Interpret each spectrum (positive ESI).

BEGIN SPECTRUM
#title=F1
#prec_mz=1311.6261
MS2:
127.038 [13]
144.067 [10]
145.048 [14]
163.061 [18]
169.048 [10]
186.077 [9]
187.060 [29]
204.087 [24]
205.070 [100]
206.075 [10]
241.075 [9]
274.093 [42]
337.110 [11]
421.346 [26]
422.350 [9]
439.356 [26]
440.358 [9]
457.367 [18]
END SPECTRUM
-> No confident formula. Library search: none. tR 275 s.

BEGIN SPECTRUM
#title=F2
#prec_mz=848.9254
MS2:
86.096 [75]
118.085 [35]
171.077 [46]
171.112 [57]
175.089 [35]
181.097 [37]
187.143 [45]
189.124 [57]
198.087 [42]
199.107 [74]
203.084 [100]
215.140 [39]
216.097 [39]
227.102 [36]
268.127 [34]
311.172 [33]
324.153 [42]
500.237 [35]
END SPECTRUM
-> By mass alone: 86.096 C5H12N+. Commonly read as 86.096 (leucine or isoleucine immonium), though other structures fit. No confident formula. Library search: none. tR 277 s.

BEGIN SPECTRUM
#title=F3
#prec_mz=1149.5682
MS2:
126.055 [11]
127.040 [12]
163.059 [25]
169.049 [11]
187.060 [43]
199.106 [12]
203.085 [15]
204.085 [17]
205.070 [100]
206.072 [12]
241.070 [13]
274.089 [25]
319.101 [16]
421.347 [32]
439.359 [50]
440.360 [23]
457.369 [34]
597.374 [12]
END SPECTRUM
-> [M+H]+ of C55H88O25; a weak lead is CC(=O)OC1C(OC2OC(C)C(O)C(O)C2O)C(C)(C)CC2C3=CCC4C5(C)CCC(OC6OC(C(=O)O)C(O)C(OC7OC(CO)C(O)C7O)C6OC6OC(CO)C(O)C(O)C6O)C(C)(C)C5CCC4(C)C3(C)CC(O)C21CO or something close to it. tR 282 s.
Peaks: 421.347 C30H45O+; 319.101 C13H19O9+; 241.070 C11H13O6+; 205.070 C8H13O6+; 203.085 C16H11+; 187.060 C8H11O5+; 169.049 C8H9O4+; 163.059 C6H11O5+

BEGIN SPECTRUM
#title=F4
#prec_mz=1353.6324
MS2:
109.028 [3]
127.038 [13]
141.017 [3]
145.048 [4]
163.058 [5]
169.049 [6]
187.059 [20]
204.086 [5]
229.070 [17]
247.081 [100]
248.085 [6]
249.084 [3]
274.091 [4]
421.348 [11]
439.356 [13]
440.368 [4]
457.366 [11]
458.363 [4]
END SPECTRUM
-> Ion formula probably C63H101O31+. This scan alone may not settle the call. tR 283 s.
Peaks: 457.366 C30H49O3+; 439.356 C30H47O2+; 247.081 C10H15O7+; 229.070 C10H13O6+; 169.049 C8H9O4+; 127.038 C6H7O3+

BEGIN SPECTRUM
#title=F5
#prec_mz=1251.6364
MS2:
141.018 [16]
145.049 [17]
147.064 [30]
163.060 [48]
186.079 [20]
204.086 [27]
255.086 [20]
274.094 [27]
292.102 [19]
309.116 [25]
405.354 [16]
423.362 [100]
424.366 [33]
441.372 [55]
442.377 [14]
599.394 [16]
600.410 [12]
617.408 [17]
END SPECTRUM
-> By mass alone: 141.018 C6H5O4+. No confident formula. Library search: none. tR 285 s.

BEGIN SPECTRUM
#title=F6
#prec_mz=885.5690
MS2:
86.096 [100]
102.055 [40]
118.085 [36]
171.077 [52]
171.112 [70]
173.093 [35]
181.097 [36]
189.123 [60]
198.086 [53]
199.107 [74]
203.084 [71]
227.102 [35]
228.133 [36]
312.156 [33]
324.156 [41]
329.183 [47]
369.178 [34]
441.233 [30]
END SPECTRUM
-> By mass alone: 118.085 C5H12NO2+, 102.055 C4H8NO2+, 86.096 C5H12N+. Commonly read as 86.096 (leucine or isoleucine immonium), though other structures fit. No confident formula. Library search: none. tR 288 s.

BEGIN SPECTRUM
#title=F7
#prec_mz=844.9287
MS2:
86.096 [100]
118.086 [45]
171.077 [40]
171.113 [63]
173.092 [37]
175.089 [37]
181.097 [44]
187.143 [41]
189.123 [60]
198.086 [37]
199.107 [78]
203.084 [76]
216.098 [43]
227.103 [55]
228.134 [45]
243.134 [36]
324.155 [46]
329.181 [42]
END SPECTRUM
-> By mass alone: 173.092 C7H13N2O3+, 118.086 C5H12NO2+, 86.096 C5H12N+. Commonly read as 86.096 (leucine or isoleucine immonium), though other structures fit. No confident formula. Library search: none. tR 289 s.

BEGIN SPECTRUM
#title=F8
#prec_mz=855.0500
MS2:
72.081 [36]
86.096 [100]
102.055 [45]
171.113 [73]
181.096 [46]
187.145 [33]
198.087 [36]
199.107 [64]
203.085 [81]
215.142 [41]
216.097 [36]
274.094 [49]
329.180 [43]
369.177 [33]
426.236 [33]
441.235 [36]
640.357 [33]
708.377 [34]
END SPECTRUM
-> By mass alone: 102.055 C4H8NO2+, 86.096 C5H12N+, 72.081 C4H10N+. Commonly read as 86.096 (leucine or isoleucine immonium), though other structures fit. No confident formula. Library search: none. tR 292 s.

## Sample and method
Source given for the study: food metagenome
Acquired on: maXis
Study design: Untargeted LC-MS/MS of peanut-based food products (peanut powder with amylase, corn-soy blends, ready-to-use supplementary food) extracted with ethanol or methanol. The design compares extraction solvents across products.
Extract: methanol
Material: corn-soy-whey blend
Method: C18 RP-UHPLC maXis positive
Dataset: Peanut powders and RUSF
